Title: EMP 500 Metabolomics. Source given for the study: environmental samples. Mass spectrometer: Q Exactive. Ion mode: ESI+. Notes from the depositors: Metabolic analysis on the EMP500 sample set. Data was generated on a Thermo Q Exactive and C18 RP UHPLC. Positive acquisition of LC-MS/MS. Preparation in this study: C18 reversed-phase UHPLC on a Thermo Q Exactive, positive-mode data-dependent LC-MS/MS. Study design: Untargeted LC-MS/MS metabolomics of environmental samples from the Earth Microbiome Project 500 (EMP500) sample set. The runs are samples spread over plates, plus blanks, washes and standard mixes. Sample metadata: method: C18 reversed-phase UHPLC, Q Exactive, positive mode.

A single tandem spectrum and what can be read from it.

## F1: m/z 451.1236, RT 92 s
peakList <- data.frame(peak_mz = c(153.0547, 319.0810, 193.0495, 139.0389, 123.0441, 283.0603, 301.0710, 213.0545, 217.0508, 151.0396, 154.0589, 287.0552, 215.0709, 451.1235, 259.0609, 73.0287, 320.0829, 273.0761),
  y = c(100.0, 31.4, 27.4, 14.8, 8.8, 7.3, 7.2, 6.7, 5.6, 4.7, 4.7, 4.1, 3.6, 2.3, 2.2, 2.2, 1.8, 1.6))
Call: Best ion formula, uncertain: C21H23O11+. (p = 0.88).
Peak formulas, by exact mass: 123.0441: C7H7O2+ | 139.0389: C7H7O3+ | 151.0396: C8H7O3+ | 153.0547: C8H9O3+ | 193.0495: C10H9O4+ | 213.0545: C13H9O3+ | 217.0508: C12H9O4+ | 283.0603: C16H11O5+ | 287.0552: C15H11O6+ | 301.0710: C16H13O6+ | 319.0810: C16H15O7+ | 451.1235: C21H23O11+ (precursor)
